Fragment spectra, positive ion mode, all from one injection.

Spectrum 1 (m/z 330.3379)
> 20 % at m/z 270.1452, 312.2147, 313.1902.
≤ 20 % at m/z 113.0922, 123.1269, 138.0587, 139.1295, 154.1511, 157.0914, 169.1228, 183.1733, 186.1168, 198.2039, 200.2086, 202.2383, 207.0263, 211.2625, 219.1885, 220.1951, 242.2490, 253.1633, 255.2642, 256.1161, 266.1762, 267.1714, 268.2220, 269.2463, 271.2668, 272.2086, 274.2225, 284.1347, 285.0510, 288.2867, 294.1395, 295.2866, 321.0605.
Ion formula probably C20H44NO2+. Much of the strong signal is not assigned to this ion. Retention time: 31.0 min.

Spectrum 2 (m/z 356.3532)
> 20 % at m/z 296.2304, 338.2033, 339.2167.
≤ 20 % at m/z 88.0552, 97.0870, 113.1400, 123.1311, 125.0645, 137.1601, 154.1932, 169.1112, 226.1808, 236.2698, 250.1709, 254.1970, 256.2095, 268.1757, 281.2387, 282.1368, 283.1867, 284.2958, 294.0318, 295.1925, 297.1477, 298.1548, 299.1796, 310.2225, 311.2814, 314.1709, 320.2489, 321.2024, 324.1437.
Ion formula probably C22H46NO2+. Much of the strong signal is not assigned to this ion. Retention time: 30.8 min.

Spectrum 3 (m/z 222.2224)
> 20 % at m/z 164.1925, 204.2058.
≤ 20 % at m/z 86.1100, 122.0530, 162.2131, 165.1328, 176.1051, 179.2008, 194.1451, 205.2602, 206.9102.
Ion formula probably C15H28N+. This scan alone may not settle the call. Much of the strong signal is not assigned to this ion. Retention time: 30.4 min.

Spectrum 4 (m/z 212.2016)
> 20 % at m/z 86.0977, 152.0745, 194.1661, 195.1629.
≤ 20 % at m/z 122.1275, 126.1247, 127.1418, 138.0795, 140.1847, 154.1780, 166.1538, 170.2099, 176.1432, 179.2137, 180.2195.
Ion formula probably C13H26NO+. Retention time: 30.7 min.

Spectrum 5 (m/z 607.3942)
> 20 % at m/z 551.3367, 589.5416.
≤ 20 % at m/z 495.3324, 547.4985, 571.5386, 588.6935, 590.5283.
Ion formula probably C38H56O4P+. This scan alone may not settle the call. Much of the strong signal is not assigned to this ion. Retention time: 31.0 min.

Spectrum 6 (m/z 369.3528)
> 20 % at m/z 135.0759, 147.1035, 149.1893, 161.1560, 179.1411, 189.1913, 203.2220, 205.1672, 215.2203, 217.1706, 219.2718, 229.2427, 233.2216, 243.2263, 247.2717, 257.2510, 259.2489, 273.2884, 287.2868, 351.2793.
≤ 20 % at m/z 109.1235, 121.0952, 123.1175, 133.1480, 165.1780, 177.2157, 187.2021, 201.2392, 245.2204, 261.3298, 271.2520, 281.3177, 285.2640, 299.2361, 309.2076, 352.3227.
Composition C27H45+; not identified further. This scan alone may not settle the call. Much of the strong signal is not assigned to this ion. Retention time: 30.7 min.

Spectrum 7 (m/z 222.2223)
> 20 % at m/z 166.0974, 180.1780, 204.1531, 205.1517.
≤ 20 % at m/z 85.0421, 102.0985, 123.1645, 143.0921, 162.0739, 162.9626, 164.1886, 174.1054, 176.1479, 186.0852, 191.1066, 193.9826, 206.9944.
Ion formula probably C15H28N+. This scan alone may not settle the call. Much of the strong signal is not assigned to this ion. Retention time: 30.8 min.

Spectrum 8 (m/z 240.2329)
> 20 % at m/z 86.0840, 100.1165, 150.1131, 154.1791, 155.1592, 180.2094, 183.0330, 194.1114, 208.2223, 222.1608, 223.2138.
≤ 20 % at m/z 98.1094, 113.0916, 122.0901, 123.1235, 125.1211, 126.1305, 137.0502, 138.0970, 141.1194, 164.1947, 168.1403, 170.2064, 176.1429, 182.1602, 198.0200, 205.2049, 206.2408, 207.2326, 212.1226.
Ion formula probably C15H30NO+. Much of the strong signal is not assigned to this ion. Retention time: 30.8 min.

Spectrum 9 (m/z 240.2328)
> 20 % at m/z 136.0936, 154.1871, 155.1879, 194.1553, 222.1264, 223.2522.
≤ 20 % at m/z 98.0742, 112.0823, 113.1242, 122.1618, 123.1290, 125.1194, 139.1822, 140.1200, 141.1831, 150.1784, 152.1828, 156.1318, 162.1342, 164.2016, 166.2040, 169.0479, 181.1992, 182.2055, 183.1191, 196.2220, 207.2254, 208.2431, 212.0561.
Ion formula probably C15H30NO+. Much of the strong signal is not assigned to this ion. Retention time: 30.4 min.

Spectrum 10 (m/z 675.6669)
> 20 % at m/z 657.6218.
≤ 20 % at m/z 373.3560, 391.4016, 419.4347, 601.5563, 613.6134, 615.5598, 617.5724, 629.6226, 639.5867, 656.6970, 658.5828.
Likely inorganic or metal-containing ion. Retention time: 30.8 min.

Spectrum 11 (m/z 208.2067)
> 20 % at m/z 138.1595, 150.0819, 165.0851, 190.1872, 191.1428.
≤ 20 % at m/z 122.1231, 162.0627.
Ion formula probably C14H26N+. Much of the strong signal is not assigned to this ion. Retention time: 30.6 min.

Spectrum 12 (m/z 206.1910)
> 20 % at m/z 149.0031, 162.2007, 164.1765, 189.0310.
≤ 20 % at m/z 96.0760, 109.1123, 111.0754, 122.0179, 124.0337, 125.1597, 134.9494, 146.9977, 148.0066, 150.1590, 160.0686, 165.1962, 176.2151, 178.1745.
Ion formula probably C14H24N+. This scan alone may not settle the call. Much of the strong signal is not assigned to this ion. Retention time: 30.7 min.

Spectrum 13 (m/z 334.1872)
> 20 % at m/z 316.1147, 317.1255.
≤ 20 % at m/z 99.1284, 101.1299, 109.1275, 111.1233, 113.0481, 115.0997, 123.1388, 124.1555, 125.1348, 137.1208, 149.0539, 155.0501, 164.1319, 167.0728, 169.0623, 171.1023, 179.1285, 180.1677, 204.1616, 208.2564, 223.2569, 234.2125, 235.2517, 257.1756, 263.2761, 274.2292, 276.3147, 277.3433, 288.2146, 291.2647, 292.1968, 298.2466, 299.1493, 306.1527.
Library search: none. Formula: undetermined. Mass differences fit H2O + NH3 to 299.1493. Low-mass fragments fit 171.1023 C9H15O3+. Retention time: 30.8 min.

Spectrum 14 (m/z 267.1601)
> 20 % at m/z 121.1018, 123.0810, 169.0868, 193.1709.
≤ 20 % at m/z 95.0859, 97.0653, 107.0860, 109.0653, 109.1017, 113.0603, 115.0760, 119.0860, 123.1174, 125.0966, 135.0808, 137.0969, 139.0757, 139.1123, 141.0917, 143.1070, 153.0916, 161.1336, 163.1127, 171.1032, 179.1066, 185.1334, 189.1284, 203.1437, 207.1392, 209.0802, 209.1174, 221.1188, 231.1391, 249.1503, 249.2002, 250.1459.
Fragments: 169.0868 C9H13O3+, 123.0810 C8H11O+, 121.1018 C9H13+. Ion C15H23O4+, likely [M+H]+ of C15H22O4; structure open. Retention time: 30.6 min.

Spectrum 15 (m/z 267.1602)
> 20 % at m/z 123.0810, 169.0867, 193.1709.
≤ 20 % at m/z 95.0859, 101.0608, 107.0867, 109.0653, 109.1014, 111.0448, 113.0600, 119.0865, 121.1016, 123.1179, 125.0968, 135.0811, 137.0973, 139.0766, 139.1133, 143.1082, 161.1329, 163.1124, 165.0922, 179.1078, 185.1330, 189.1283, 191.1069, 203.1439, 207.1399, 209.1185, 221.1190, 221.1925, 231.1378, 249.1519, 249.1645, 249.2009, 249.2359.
Peaks explained: 169.0867 C9H13O3+, 123.0810 C8H11O+. Ion C15H23O4+, likely [M+H]+ of C15H22O4; structure open. Retention time: 31.0 min.

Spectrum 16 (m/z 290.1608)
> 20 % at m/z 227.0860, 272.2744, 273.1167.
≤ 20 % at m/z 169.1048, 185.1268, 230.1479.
Composition C13H24NO6+; not identified further. This scan alone may not settle the call. Much of the strong signal is not assigned to this ion. Retention time: 31.0 min.

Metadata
Source: Homo sapiens
Acquired on: LTQ Orbitrap Velos
Time: 24 h
Strain: HEK293T-ACE2
Treatment: SARS-CoV-2 infection (USA-WA1/2020)
Material: cells
Title: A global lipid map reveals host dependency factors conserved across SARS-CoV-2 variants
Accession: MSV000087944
